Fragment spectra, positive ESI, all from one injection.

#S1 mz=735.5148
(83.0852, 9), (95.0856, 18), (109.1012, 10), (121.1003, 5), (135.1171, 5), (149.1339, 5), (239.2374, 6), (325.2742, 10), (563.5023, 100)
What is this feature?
Best ion formula, uncertain: C39H76O10P+. Class: Glycerophospholipids. (p = 0.69). Elutes at 19.9 min.
Annotated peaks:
- m/z 83.0852 C6H11+
- m/z 95.0856 C7H11+
- m/z 109.1012 C8H13+
- m/z 121.1003 C9H13+
- m/z 135.1171 C10H15+
- m/z 239.2374 C16H31O+
- m/z 325.2742 C20H37O3+
- m/z 563.5023 C36H67O4+

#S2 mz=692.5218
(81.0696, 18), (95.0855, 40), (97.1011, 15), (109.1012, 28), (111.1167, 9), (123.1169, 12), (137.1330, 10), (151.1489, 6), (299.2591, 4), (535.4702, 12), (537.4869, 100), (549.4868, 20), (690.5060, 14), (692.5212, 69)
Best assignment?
Best ion formula, uncertain: C37H75NO8P+. A better scan would help confirm this. (p = 0.61). Elutes at 19.9 min.
Annotated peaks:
- m/z 81.0696 C6H9+
- m/z 95.0855 C7H11+
- m/z 97.1011 C7H13+
- m/z 109.1012 C8H13+
- m/z 111.1167 C8H15+
- m/z 123.1169 C9H15+
- m/z 137.1330 C10H17+
- m/z 151.1489 C11H19+
- m/z 299.2591 C18H35O3+
- m/z 537.4869 C34H65O4+
- m/z 549.4868 C35H65O4+
- m/z 692.5212 C37H75NO8P+ precursor

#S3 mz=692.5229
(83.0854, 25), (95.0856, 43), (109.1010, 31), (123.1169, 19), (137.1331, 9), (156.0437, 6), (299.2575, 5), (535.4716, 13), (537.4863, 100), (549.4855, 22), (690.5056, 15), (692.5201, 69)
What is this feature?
Best ion formula, uncertain: C37H75NO8P+. Class: Glycerophospholipids. A better scan would help confirm this. (p = 0.89). Elutes at 20.0 min.
Annotated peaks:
- m/z 83.0854 C6H11+
- m/z 95.0856 C7H11+
- m/z 109.1010 C8H13+
- m/z 123.1169 C9H15+
- m/z 137.1331 C10H17+
- m/z 156.0437 C10H6NO+
- m/z 299.2575 C18H35O3+
- m/z 535.4716 C34H63O4+
- m/z 537.4863 C34H65O4+
- m/z 692.5201 C37H75NO8P+ precursor

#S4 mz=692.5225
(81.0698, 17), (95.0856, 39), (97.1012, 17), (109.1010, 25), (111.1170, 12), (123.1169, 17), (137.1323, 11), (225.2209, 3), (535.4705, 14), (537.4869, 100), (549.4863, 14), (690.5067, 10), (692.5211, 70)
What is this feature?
Best ion formula, uncertain: C37H75NO8P+. Class: Glycerophospholipids. A better scan would help confirm this. (p = 0.86). Elutes at 20.0 min.
Annotated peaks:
- m/z 81.0698 C6H9+
- m/z 95.0856 C7H11+
- m/z 97.1012 C7H13+
- m/z 109.1010 C8H13+
- m/z 111.1170 C8H15+
- m/z 123.1169 C9H15+
- m/z 137.1323 C10H17+
- m/z 537.4869 C34H65O4+
- m/z 549.4863 C35H65O4+
- m/z 692.5211 C37H75NO8P+ precursor

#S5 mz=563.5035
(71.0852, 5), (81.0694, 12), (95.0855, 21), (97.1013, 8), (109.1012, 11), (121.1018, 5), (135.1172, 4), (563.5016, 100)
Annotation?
Best ion formula, uncertain: C36H67O4+. (p = 0.63). Elutes at 20.0 min.
Annotated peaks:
- m/z 71.0852 C5H11+
- m/z 81.0694 C6H9+
- m/z 95.0855 C7H11+
- m/z 97.1013 C7H13+
- m/z 109.1012 C8H13+
- m/z 121.1018 C9H13+
- m/z 135.1172 C10H15+
- m/z 563.5016 C36H67O4+ precursor

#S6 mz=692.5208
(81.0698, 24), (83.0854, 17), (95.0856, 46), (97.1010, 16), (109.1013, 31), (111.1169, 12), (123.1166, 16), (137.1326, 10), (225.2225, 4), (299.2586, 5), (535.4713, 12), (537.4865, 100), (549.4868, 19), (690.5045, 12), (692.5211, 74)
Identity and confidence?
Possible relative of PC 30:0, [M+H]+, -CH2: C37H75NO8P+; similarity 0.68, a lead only. Ranked ion formulas (unconfirmed): C39H70N3O7+, score 0.28. By mass alone: 137.1326 C10H17+, 123.1166 C9H15+, 111.1169 C8H15+, 109.1013 C8H13+, 97.1010 C7H13+, 95.0856 C7H11+, 83.0854 C6H11+, 81.0698 C6H9+. Elutes at 20.0 min.

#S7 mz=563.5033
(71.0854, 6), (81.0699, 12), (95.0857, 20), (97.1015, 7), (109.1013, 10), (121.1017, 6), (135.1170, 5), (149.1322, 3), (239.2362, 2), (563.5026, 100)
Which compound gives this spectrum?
Best ion formula, uncertain: C36H67O4+. (p = 0.63). Elutes at 20.0 min.
Annotated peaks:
- m/z 71.0854 C5H11+
- m/z 81.0699 C6H9+
- m/z 95.0857 C7H11+
- m/z 97.1015 C7H13+
- m/z 109.1013 C8H13+
- m/z 121.1017 C9H13+
- m/z 135.1170 C10H15+
- m/z 149.1322 C11H17+
- m/z 239.2362 C16H31O+
- m/z 563.5026 C36H67O4+ precursor

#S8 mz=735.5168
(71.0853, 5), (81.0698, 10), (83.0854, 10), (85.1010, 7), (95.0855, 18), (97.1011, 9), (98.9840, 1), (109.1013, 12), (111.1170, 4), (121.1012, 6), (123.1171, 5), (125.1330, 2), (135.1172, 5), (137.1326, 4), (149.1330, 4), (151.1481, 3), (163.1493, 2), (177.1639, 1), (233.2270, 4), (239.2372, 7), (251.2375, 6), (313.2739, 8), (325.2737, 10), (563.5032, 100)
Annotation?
Best ion formula, uncertain: C39H76O10P+. (p = 0.69). Elutes at 20.1 min.
Annotated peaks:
- m/z 71.0853 C5H11+
- m/z 81.0698 C6H9+
- m/z 83.0854 C6H11+
- m/z 85.1010 C6H13+
- m/z 95.0855 C7H11+
- m/z 97.1011 C7H13+
- m/z 109.1013 C8H13+
- m/z 121.1012 C9H13+
- m/z 123.1171 C9H15+
- m/z 135.1172 C10H15+
- m/z 233.2270 C17H29+
- m/z 239.2372 C16H31O+
- m/z 251.2375 C17H31O+
- m/z 313.2739 C19H37O3+
- m/z 325.2737 C20H37O3+
- m/z 563.5032 C36H67O4+

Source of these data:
Species: Halomonas
Instrument: impact II
This injection: strain: Cn-5-12; extract: Wet; medium: agar
Study: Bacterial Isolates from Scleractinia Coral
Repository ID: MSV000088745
